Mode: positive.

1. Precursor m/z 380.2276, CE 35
85.0290 38.7 "C4H5O2+"; 87.0446 94.8 "C4H7O2+"
89.0602 13.8 "C4H9O2+"; 101.0602 100.0 "C5H9O2+"
115.0757 75.8 "C6H11O2+"; 128.9537 27.4
131.0704 22.4 "C6H11O3+"; 145.0859 13.9 "C7H13O3+"
173.0812 19.9 "C8H13O4+"; 335.9949 13.9
C17H34NO8+; most likely C17H30O8 as [M+NH4]+. No structure assigned. The spectrum may be mixed. Eluted at 96 s.

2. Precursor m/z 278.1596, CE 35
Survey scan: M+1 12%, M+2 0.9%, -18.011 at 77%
57.0707 35.6 "C4H9+"; 64.0181 21.1 "C4H2N+"
71.0498 22.0 "C4H7O+"; 107.0497 38.2 "C7H7O+"
107.9672 32.2; 131.0706 48.7 "C6H11O3+"
166.0865 52.5 "C9H12NO2+"; 222.1479 30.1
236.1926 100.0; 278.1578 26.3 "C12H24NO6+ precursor"
Best ion formula, uncertain: C12H24NO6+. A better scan would help confirm this. Eluted at 108 s.

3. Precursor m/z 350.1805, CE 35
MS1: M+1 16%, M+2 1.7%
62.9825 3.0; 85.0290 83.3 "C4H5O2+"
87.0447 19.7 "C4H7O2+"; 101.0602 57.1 "C5H9O2+"
117.0549 100.0 "C5H9O3+"; 203.0914 15.1 "C9H15O5+"
217.2368 8.7; 248.1494 4.7 "C11H22NO5+"
Best ion formula, uncertain: C15H28NO8+. Eluted at 108 s.

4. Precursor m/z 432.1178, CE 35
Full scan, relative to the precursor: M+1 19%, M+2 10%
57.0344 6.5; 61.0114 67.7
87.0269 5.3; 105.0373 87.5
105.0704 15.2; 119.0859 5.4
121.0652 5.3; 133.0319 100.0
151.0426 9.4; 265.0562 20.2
By mass alone: 121.0652 C8H9O+, 119.0859 C9H11+, 105.0704 C8H9+. No formula scored well. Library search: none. Eluted at 95 s.

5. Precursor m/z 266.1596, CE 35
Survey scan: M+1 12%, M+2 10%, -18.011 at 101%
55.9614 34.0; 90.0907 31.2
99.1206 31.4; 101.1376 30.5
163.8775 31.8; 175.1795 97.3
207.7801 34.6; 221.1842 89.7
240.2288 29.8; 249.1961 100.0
Best ion formula, uncertain: C11H24NO6+. This ion alone may not settle the call. Some main peaks are unassigned, so the spectrum may be mixed. Eluted at 106 s.

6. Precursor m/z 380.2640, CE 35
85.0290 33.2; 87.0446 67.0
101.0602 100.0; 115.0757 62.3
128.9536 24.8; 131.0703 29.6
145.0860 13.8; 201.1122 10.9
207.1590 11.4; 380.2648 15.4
Formula candidates: C18H38NO7+, score 0.84. If right, neutral C18H34O7, [M+NH4]+. Assuming C18H38NO7+: fragment formulas: 207.1590 C10H23O4+, 201.1122 C10H17O4+, 145.0860 C7H13O3+, 131.0703 C6H11O3+, 115.0757 C6H11O2+, 101.0602 C5H9O2+, 87.0446 C4H7O2+, 85.0290 C4H5O2+. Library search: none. The spectrum may be mixed. Eluted at 93 s.

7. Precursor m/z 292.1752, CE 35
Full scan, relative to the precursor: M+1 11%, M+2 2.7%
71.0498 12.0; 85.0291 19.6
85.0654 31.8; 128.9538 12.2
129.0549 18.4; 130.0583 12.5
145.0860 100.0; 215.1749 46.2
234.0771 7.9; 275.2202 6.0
By mass alone: 145.0860 C7H13O3+, 129.0549 C6H9O3+, 85.0654 C5H9O+, 85.0291 C4H5O2+, 71.0498 C4H7O+. No formula scored well. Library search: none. Eluted at 95 s.

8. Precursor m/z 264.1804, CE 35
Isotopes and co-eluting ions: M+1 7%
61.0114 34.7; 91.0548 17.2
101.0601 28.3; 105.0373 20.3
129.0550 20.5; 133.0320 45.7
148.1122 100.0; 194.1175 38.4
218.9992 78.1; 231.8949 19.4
By mass alone: 101.0601 C5H9O2+, 91.0548 C7H7+. No formula scored well. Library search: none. Eluted at 92 s.

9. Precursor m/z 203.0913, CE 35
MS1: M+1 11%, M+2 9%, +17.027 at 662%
59.0500 18.5 "C3H7O+"; 85.0290 12.2 "C4H5O2+"
101.0602 100.0 "C5H9O2+"; 128.9538 19.1
144.9276 5.5; 161.0962 16.4
175.1793 19.4; 185.0962 3.4
Best ion formula, uncertain: C9H15O5+. Eluted at 92 s.

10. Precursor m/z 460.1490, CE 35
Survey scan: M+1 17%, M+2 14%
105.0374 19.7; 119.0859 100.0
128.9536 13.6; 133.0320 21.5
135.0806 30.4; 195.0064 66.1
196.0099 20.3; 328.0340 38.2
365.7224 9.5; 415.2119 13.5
By mass alone: 135.0806 C9H11O+, 119.0859 C9H11+. Formula candidates: C19H31N3O4PS2+, score 0.09. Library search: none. Eluted at 93 s.

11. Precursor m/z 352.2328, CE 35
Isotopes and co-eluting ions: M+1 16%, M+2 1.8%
89.0603 23.1 "C4H9O2+"; 101.0602 8.4 "C5H9O2+"
101.0966 10.2 "C6H13O+"; 111.0445 10.6 "C6H7O2+"
129.0549 8.9 "C6H9O3+"; 151.0966 7.4 "C6H15O4+"
155.0704 27.0 "C8H11O3+"; 173.0810 100.0 "C8H13O4+"
207.1593 47.3 "C10H23O4+"; 261.1335 23.3
[M+NH4]+ of C16H30O7; best candidate, uncertain: 6-[2-[2-(2-butoxyethoxy)ethoxy]ethoxy]-6-oxohexanoic acid, CCCCOCCOCCOCCOC(=O)CCCCC(=O)O. Eluted at 100 s.
Ranked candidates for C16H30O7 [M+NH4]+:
  0.55 6-[2-[2-(2-butoxyethoxy)ethoxy]ethoxy]-6-oxohexanoic acid, CCCCOCCOCCOCCOC(=O)CCCCC(=O)O
  0.45 something else

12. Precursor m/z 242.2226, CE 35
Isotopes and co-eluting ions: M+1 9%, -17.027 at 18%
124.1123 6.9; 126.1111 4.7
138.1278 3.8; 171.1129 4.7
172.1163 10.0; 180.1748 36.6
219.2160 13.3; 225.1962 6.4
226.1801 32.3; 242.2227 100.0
Neutral losses: NH3 to 225.1962. By mass alone: 138.1278 C9H16N+, 124.1123 C8H14N+. No formula scored well. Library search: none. Eluted at 78 s.

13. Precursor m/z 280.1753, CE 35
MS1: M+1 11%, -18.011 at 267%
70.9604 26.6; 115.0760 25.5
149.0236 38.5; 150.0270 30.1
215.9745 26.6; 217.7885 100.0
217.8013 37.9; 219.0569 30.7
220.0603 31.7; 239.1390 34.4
Ion formula C12H26NO6+; adduct and structure open. A better scan would help confirm this. Some main peaks are unassigned, so the spectrum may be mixed. Eluted at 100 s.

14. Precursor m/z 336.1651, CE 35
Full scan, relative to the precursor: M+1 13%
69.0706 18.2 "C5H9+"; 81.0705 16.6 "C6H9+"
85.0290 16.9 "C4H5O2+"; 87.0446 55.6 "C4H7O2+"
95.0861 16.8 "C7H11+"; 97.1018 16.9 "C7H13+"
115.0756 100.0 "C6H11O2+"; 144.9277 18.9
173.0813 16.6 "C8H13O4+"; 319.2999 31.2
Best ion formula, uncertain: C14H26NO8+. This ion alone may not settle the call. Eluted at 101 s.

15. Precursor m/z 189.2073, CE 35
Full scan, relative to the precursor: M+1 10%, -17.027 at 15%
98.0606 8.0; 98.0970 74.8 "C6H12N+"
104.1154 4.6; 106.9051 26.3
115.1234 94.2 "C6H15N2+"; 116.0709 29.6
128.9540 26.2; 147.9310 6.7
165.9425 9.1; 189.2075 100.0 "C9H25N4+ precursor"
[M+H]+ of C9H24N4; a weak lead is NCCCNCCCNCCCN or something close to it. Class: Organonitrogen compounds. Eluted at 27 s.
Ranked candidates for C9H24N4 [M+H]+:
  0.46 NCCCNCCCNCCCN
  0.54 something else

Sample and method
Instrument: Q Exactive
Run details: run type: standard; method: HILIC positive mode DDA; material: standard mix of compounds in water; sample source: Standards; chromatography: HILIC; SeQuant ZIC- pHILIC (150 x 2.1mm,5um)
Project: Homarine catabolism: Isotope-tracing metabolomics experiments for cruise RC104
